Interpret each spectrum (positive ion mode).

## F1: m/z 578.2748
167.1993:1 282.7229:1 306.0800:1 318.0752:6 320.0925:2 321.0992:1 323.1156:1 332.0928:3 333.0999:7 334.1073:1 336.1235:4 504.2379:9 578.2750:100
Candidate ion formulas, none certain: C33H40NO8+ (score 0.71, explains 88%). Under C33H40NO8+: fragment formulas: 504.2379 C30H34NO6+, 336.1235 C20H18NO4+, 334.1073 C20H16NO4+, 332.0928 C20H14NO4+, 320.0925 C19H14NO4+, 318.0752 C19H12NO4+. Collision energy 27.5.

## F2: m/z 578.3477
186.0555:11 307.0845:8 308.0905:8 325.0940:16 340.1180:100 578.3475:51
C35H48NO6+; most likely C35H47NO6 as [M+H]+. No structure assigned. Class: Isoquinolines and derivatives. Collision energy 27.5.
Assigned peaks: m/z 578.3475 C35H48NO6+ (precursor) | m/z 340.1180 C19H18NO5+ | m/z 325.0940 C18H15NO5+• | m/z 186.0555 C11H8NO2+

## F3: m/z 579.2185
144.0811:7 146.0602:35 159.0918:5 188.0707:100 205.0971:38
Tentative composition C27H35N2O12+. Collision energy 27.5.
Assigned peaks: m/z 205.0971 C11H13N2O2+ | m/z 188.0707 C11H10NO2+ | m/z 159.0918 C10H11N2+ | m/z 146.0602 C9H8NO+ | m/z 144.0811 C10H10N+

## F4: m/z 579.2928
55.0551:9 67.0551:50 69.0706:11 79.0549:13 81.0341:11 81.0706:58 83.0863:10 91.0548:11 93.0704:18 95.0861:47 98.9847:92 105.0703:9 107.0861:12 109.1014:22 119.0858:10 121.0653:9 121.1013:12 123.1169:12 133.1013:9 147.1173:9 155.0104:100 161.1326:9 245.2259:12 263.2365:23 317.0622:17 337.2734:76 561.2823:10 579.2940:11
Tentative composition C27H48O11P+. Collision energy 27.5.
Assigned peaks: m/z 579.2940 C27H48O11P+ (precursor) | m/z 561.2823 C27H46O10P+ loss of H2O | m/z 337.2734 C21H37O3+ | m/z 317.0622 C9H18O10P+ | m/z 263.2365 C18H31O+ | m/z 245.2259 C18H29+ | m/z 161.1326 C12H17+ | m/z 155.0104 C3H8O5P+ | m/z 147.1173 C11H15+ | m/z 133.1013 C10H13+ | m/z 123.1169 C9H15+ | m/z 121.1013 C9H13+ | m/z 121.0653 C8H9O+ | m/z 119.0858 C9H11+ | m/z 109.1014 C8H13+ | m/z 107.0861 C8H11+ | m/z 105.0703 C8H9+ | m/z 98.9847 H4O4P+ | m/z 95.0861 C7H11+ | m/z 93.0704 C7H9+ | m/z 91.0548 C7H7+ | m/z 83.0863 C6H11+ | m/z 81.0706 C6H9+ | m/z 81.0341 C5H5O+ | m/z 79.0549 C6H7+ | m/z 69.0706 C5H9+ | m/z 67.0551 C5H7+ | m/z 55.0551 C4H7+

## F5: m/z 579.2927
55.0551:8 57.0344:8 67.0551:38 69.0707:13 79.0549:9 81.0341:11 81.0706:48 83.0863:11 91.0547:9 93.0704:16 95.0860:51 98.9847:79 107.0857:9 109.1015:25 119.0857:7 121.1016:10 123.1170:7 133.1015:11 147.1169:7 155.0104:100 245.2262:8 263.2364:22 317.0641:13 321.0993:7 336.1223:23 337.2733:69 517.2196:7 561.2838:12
Tentative composition C27H48O11P+. Collision energy 27.5.
Assigned peaks: m/z 561.2838 C27H46O10P+ loss of H2O | m/z 517.2196 C24H38O10P+ loss of C3H10O | m/z 337.2733 C21H37O3+ | m/z 317.0641 C9H18O10P+ | m/z 263.2364 C18H31O+ | m/z 245.2262 C18H29+ | m/z 155.0104 C3H8O5P+ | m/z 147.1169 C11H15+ | m/z 133.1015 C10H13+ | m/z 123.1170 C9H15+ | m/z 121.1016 C9H13+ | m/z 119.0857 C9H11+ | m/z 109.1015 C8H13+ | m/z 107.0857 C8H11+ | m/z 98.9847 H4O4P+ | m/z 95.0860 C7H11+ | m/z 93.0704 C7H9+ | m/z 91.0547 C7H7+ | m/z 83.0863 C6H11+ | m/z 81.0706 C6H9+ | m/z 81.0341 C5H5O+ | m/z 79.0549 C6H7+ | m/z 69.0707 C5H9+ | m/z 67.0551 C5H7+ | m/z 57.0344 C3H5O+ | m/z 55.0551 C4H7+

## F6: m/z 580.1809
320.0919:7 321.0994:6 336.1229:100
Candidate ion formulas, none certain: C30H30NO11+ (score 0.69, explains 100%). Under C30H30NO11+: peaks explained: 336.1229 C20H18NO4+, 320.0919 C19H14NO4+. Collision energy 27.5.

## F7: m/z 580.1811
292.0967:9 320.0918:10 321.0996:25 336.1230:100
Candidate ion formulas, none certain: C30H30NO11+ (score 0.70, explains 100%). Under C30H30NO11+: fragment formulas: 336.1230 C20H18NO4+, 320.0918 C19H14NO4+, 292.0967 C18H14NO3+. Collision energy 27.5.

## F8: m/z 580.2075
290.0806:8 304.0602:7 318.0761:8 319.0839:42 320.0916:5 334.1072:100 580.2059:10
Candidate ion formulas, none certain: C33H30N3O7+ (score 0.17, explains 100%). Collision energy 27.5.

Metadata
Source given for the study: Coptis chinensis
Acquired on: Q Exactive
Data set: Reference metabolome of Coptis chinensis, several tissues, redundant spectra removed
